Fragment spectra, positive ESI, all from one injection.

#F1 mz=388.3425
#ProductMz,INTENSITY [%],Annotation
88.076,5,C4H10NO+
106.086,10,C4H12NO2+
144.102,3,
284.259,10,C17H34NO2+
302.269,100,C17H36NO3+ loss of C5H10O
388.342,47,precursor
Result: Best ion formula, uncertain: C22H46NO4+. Confidence 0.79. Elutes at 7.6 min.
Structure candidates for C22H45NO4 [M+H]+, most likely first: 12-hydroxy-N,N-bis(2-hydroxyethyl)octadecanamide, CCCCCCC(O)CCCCCCCCCCC(=O)N(CCO)CCO 0.18; none of these 0.82

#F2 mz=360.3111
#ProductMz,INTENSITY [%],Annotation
81.070,2,C6H9+
83.086,2,C6H11+
88.076,11,C4H10NO+
93.070,2,C7H9+
97.065,2,C6H9O+
99.044,2,C5H7O2+
106.086,25,C4H12NO2+
161.096,2,C11H13O+
165.091,2,C10H13O2+
167.034,4,
177.091,2,
179.107,2,C11H15O2+
223.097,6,
251.092,10,
269.102,13,
287.114,3,
342.301,6,C20H40NO3+ loss of H2O
360.311,100,precursor
Result: C20H42NO4+; most likely C20H41NO4 as [M+H]+. No structure assigned. Confidence 0.83. Elutes at 7.8 min.
Structure candidates for C20H41NO4 [M+H]+, most likely first: 16-hydroxy-N,N-bis(2-hydroxyethyl)hexadecanamide, O=C(CCCCCCCCCCCCCCCO)N(CCO)CCO 0.38; none of these 0.62

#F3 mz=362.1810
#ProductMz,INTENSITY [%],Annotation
86.883,2,
87.044,16,C4H7O2+
90.977,4,
97.065,3,
99.044,13,C5H7O2+
115.075,3,
133.101,3,
144.849,2,
155.070,100,C8H11O3+
173.081,8,C8H13O4+
241.107,10,C12H17O5+
259.117,17,C12H19O6+
267.124,4,
295.708,2,
345.155,25,C16H25O8+ loss of NH3
Result: Tentatively CC1CC(=O)OC(C)CC(=O)OC(C)CC(=O)OC(C)CC(=O)O1 (C16H24O8, [M+NH4]+). Confidence 0.59. Elutes at 8.0 min.
Structure candidates for C16H24O8 [M+NH4]+, most likely first: CC1CC(=O)OC(C)CC(=O)OC(C)CC(=O)OC(C)CC(=O)O1 0.59; none of these 0.41

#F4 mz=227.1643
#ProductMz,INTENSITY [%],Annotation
81.070,22,C6H9+
90.977,100,
91.054,15,C7H7+
93.070,13,C7H9+
95.085,18,C7H11+
97.065,16,C6H9O+
107.086,27,C8H11+
111.080,15,C7H11O+
125.096,23,C8H13O+
131.086,19,C10H11+ loss of C3H12O3
133.101,87,C10H13+ loss of C3H10O3
145.101,13,C11H13+ loss of C2H10O3
149.133,20,C11H17+ loss of C2H6O3
163.148,19,C12H19+ loss of CH2O2 + H2O
173.133,82,C13H17+ loss of 3 H2O
191.143,39,C13H19O+ loss of 2 H2O
209.154,96,C13H21O2+ loss of H2O
210.186,15,
Result: C13H23O3+; most likely C13H22O3 as [M+H]+. No structure assigned. Confidence 0.88. Elutes at 8.0 min.
Structure candidates for C13H22O3 [M+H]+, most likely first: tridecane-2,7,12-trione, CC(=O)CCCCC(=O)CCCCC(C)=O 0.21; none of these 0.79

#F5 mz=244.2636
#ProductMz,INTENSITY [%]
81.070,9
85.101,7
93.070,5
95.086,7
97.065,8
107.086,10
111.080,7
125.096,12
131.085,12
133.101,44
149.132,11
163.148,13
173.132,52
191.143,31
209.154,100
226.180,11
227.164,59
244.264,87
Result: Best ion formula, uncertain: C15H34NO+. The call may need more than this one scan. Some main peaks are unassigned, so the spectrum may be mixed. Elutes at 8.1 min.

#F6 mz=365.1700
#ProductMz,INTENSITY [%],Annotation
80.948,3,
87.021,2,
90.976,3,
97.970,2,
146.982,26,C2H5NaO4P+
164.991,4,
167.851,2,
182.204,2,
203.045,2,C6H13NaO4P+
247.071,19,C8H17NaO5P+
265.081,28,C8H19NaO6P+
286.278,2,
321.144,2,C12H27NaO6P+ loss of C2H4O
365.169,100,precursor
Result: Likely bis(2-butoxyethyl) 2-hydroxyethyl phosphate, CCCCOCCOP(=O)(OCCO)OCCOCCCC (C14H31O7P, [M+Na]+). Likely class: Organic phosphoric acids and derivatives. Confidence 0.73. Elutes at 8.1 min.
Structure candidates for C14H31O7P [M+Na]+, most likely first: bis(2-butoxyethyl) 2-hydroxyethyl phosphate, CCCCOCCOP(=O)(OCCO)OCCOCCCC 0.73; none of these 0.27

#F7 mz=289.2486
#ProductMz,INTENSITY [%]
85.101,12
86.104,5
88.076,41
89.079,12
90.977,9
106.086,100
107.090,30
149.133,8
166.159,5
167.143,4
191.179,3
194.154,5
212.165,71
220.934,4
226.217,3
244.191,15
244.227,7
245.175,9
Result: Formula candidates: C15H33N2O3+ (score 0.30, explains 64%). Losses from the precursor: C2H7N to 244.191. Fragments with one fitting formula: 106.086 C4H12NO2+, 88.076 C4H10NO+, 85.101 C6H13+. Elutes at 8.1 min.

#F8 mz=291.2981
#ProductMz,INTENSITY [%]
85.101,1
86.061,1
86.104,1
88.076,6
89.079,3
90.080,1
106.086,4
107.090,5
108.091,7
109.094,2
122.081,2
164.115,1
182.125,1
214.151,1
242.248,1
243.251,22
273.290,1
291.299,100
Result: Fragments with one fitting formula: 88.076 C4H10NO+. Elutes at 8.2 min.

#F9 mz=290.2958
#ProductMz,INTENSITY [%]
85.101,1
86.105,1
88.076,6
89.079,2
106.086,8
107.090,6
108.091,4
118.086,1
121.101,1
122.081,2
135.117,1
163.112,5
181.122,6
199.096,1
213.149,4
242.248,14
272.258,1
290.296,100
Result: Fragments with one fitting formula: 88.076 C4H10NO+, 85.101 C6H13+. Elutes at 8.3 min.

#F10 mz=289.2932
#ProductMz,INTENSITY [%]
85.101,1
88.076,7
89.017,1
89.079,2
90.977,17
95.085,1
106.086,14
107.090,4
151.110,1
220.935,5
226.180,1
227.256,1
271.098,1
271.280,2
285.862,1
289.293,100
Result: Fragments with one fitting formula: 88.076 C4H10NO+, 85.101 C6H13+. Elutes at 8.4 min.

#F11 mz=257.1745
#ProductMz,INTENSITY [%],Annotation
81.070,17,C6H9+
83.086,9,C6H11+
93.070,20,C7H9+
95.086,20,C7H11+
109.101,17,C8H13+
119.086,30,C9H11+
121.101,12,C9H13+
123.080,9,C8H11O+
133.101,12,C10H13+
137.096,16,C9H13O+
147.117,10,C11H15+
175.148,52,C13H19+ loss of CH6O4
185.133,11,C14H17+ loss of H8O4
193.159,24,C13H21O+ loss of CH2O2 + H2O
203.143,14,C14H19O+ loss of 3 H2O
221.154,32,C14H21O2+ loss of 2 H2O
239.164,16,C14H23O3+ loss of H2O
257.174,100,precursor
Result: A weak lead: FA 14:2;O2, C14H24O4, [M+H]+. Confidence 0.65. Elutes at 8.5 min.

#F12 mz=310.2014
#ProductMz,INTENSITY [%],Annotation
89.060,23,
100.076,9,
135.044,38,C8H7O2+
153.055,10,C8H9O3+
163.040,9,C9H7O3+
167.071,15,C9H11O3+
177.091,99,C11H13O2+
179.070,13,C10H11O3+
181.050,59,C9H9O4+
181.086,32,C10H13O3+
191.107,17,C12H15O2+
201.091,80,
209.117,16,C12H17O3+
219.102,100,
237.112,74,C13H17O4+ loss of C4H11N
275.164,10,C17H23O3+ loss of H2O + NH3
293.233,9,
310.201,52,precursor
Result: C17H28NO4+; most likely C17H24O4 as [M+NH4]+. No structure assigned. Confidence 0.98. Elutes at 8.7 min.

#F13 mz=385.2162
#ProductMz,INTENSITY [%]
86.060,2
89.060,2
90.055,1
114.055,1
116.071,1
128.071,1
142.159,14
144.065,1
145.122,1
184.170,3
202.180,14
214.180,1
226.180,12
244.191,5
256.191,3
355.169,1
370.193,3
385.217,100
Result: Formula candidates: C19H33N2O4S+ (score 0.24, explains 100%). Fragments with one fitting formula: 142.159 C9H20N+, 128.071 C6H10NO2+, 116.071 C5H10NO2+, 89.060 C4H9O2+, 86.060 C4H8NO+. Often a marker: 89.060 (polyethylene glycol unit); isomers are possible. Elutes at 8.9 min.

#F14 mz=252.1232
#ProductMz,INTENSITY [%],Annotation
178.050,3,
196.061,73,C9H10NO4+ loss of C4H8
224.092,82,C11H14NO4+ loss of C2H4
252.123,100,precursor
Result: Likely CCOC(=O)c1cc(C(=O)OCC)c(C)nc1C (C13H17NO4, [M+H]+). Likely class: Pyridines and derivatives. Confidence 0.73. Elutes at 8.9 min.
Structure candidates for C13H17NO4 [M+H]+, most likely first: CCOC(=O)c1cc(C(=O)OCC)c(C)nc1C 0.73; diethyl 2-ethylpyridine-3,5-dicarboxylate, CCOC(=O)c1cnc(CC)c(C(=O)OCC)c1 0.08; none of these 0.19

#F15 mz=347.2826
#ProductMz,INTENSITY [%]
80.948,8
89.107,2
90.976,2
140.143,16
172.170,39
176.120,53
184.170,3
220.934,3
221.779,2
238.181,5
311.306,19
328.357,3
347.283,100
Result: Formula candidates: C19H40ClN2O+ (score 0.09, explains 69%). Losses from the precursor: HCl to 311.306. Fragments with one fitting formula: 172.170 C10H22NO+, 140.143 C9H18N+. Elutes at 8.9 min.

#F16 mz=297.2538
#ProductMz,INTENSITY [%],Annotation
80.948,11,
90.977,6,
95.086,7,C7H11+
110.058,4,
119.085,5,
123.081,6,C8H11O+
126.091,70,C7H12NO+
131.173,5,
145.102,7,C11H13+
153.091,8,C9H13O2+
154.884,5,
168.102,100,C9H14NO2+
223.096,13,
279.195,10,
297.254,8,precursor
Result: C17H33N2O2+; most likely C17H32N2O2 as [M+H]+. No structure assigned. Confidence 0.88. Elutes at 9.0 min.

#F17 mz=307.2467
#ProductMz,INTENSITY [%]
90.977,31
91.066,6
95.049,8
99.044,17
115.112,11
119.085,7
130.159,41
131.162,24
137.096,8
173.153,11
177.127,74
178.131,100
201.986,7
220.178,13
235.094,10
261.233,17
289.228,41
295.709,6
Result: Best ion formula, uncertain: C16H35O5+. A better scan would help confirm this. Some main peaks are unassigned, so the spectrum may be mixed. Elutes at 9.0 min.

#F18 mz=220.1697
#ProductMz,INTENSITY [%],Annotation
91.054,12,C7H7+
146.096,8,C10H12N+ loss of C4H10O
157.957,4,
164.107,79,C10H14NO+ loss of C4H8
194.019,4,
205.158,7,
220.169,100,precursor
Result: C14H22NO+; most likely C14H21NO as [M+H]+. No structure assigned. Confidence 0.82. Elutes at 9.1 min.

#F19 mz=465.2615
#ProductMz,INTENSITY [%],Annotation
81.070,8,C6H9+
83.086,18,C6H11+
95.086,13,C7H11+
97.101,17,C7H13+
98.984,19,H4O4P+
107.086,6,C8H11+
111.117,8,C8H15+
128.952,5,
155.011,41,C3H8O5P+
217.956,6,
285.066,5,
311.258,100,C19H35O3+
355.207,7,
447.251,14,C22H40O7P+ loss of H2O
Result: A weak lead: LPG 16:1, C22H43O9P, [M+H-H2O]+. Confidence 0.59. Elutes at 9.1 min.

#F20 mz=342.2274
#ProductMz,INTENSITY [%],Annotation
153.055,4,C8H9O3+
181.050,3,
183.102,2,
183.138,2,
191.107,2,
209.117,75,C12H17O3+
237.112,100,
255.123,30,C13H19O5+ loss of C5H13N
293.175,21,C17H25O4+ loss of CH7NO
311.185,45,C17H27O5+ loss of CH5N
Result: C18H32NO5+; most likely C18H28O5 as [M+NH4]+. No structure assigned. Confidence 0.85. Elutes at 9.1 min.

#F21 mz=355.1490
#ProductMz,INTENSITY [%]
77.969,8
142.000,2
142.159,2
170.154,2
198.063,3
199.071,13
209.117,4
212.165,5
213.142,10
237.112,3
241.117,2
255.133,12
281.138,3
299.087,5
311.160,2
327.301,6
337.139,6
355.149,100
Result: Losses from the precursor: H2O to 337.139, CO2 to 311.160, C4H8 to 299.087. Fragments with one fitting formula: 170.154 C10H20NO+, 142.159 C9H20N+. Elutes at 9.2 min.

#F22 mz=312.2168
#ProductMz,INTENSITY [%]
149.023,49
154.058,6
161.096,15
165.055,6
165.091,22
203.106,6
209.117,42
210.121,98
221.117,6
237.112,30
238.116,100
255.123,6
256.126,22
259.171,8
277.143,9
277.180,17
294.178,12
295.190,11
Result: C17H30NO4+; most likely C17H26O4 as [M+NH4]+. No structure assigned. Some main peaks are unassigned, so the spectrum may be mixed. Elutes at 9.2 min.

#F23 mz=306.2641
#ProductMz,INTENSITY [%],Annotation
81.070,7,C6H9+
82.945,4,
83.086,5,C6H11+
90.977,9,
95.086,11,C7H11+
107.966,6,
109.101,6,C8H13+
113.060,5,C6H9O2+
125.107,5,
127.039,10,
134.971,4,
145.122,100,C8H17O2+
164.177,4,
181.170,4,
200.172,7,
233.155,22,
243.216,8,
289.237,9,C16H33O4+ loss of NH3
Result: Best ion formula, uncertain: C16H36NO4+. Confidence 0.78. Elutes at 9.2 min.

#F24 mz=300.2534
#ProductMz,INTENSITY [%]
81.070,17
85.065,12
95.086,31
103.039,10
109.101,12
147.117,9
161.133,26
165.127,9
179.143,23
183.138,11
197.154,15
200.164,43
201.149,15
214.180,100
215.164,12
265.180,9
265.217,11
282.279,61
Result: Losses from the precursor: H2O + NH3 to 265.217. Fragments with one fitting formula: 109.101 C8H13+, 103.039 C4H7O3+, 95.086 C7H11+, 85.065 C5H9O+, 81.070 C6H9+. Elutes at 9.4 min.

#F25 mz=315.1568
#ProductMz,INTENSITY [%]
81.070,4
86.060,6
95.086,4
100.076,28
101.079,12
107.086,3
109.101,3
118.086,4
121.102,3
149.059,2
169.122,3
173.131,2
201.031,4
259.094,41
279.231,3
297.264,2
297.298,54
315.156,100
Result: Best ion formula, uncertain: C17H24NaO4+. Another ion of the same compound would help confirm this. Elutes at 9.5 min.

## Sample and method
Source given for the study: Ocean Environmental Samples
Acquired on: Q Exactive
Method: Q Exactive LC-MS
Title: 220420 PlumesBlooms EnvMetabOrbi
Keywords: Ocean
